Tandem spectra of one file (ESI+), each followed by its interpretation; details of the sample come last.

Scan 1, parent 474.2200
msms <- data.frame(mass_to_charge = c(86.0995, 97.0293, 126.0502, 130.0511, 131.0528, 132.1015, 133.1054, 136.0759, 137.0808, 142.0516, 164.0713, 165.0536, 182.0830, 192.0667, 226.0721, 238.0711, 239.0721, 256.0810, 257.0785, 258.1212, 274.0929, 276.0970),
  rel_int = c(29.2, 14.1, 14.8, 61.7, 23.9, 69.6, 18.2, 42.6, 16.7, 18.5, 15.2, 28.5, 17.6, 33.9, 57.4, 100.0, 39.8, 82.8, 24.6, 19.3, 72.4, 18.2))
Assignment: Small ions: 97.0293 C5H5O2+. Observed at 32 s.

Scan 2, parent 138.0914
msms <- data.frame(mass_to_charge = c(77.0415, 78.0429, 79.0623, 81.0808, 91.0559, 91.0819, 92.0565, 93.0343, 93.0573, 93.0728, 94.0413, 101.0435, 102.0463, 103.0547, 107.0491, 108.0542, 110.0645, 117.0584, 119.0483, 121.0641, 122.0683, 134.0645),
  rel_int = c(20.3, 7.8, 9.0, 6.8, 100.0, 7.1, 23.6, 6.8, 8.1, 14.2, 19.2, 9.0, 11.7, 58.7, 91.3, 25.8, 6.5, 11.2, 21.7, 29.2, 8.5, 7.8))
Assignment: Ion formula C8H12NO+; adduct and structure open. This scan alone may not settle the call. Observed at 36 s.

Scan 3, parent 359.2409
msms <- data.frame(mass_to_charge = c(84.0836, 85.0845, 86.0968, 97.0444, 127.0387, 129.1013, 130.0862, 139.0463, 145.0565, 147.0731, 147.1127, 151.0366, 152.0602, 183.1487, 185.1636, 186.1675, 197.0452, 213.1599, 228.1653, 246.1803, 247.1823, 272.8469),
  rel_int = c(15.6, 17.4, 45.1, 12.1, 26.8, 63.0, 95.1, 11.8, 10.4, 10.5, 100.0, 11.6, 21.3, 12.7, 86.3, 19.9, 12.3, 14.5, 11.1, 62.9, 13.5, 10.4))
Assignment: Small ions: 147.1127 C6H15N2O2+, 86.0968 C5H12N+. Commonly read as 86.0968 (leucine or isoleucine immonium), though other structures fit. Observed at 63 s.

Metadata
Species: Solanum tuberosum
MS platform: maXis Impact
Study design: Metabolites of potato tubers were profiled by C18 LC-MS/MS in positive mode. Six potato types with white, red or purple flesh were compared after six processing methods (raw, baked, fried, chipped, microwaved, steamed), with three replicates each.
Strain: All Red
Treatment: Microwaved
Material: potato tuber
Method: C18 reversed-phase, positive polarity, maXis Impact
Flesh color: Red
Project: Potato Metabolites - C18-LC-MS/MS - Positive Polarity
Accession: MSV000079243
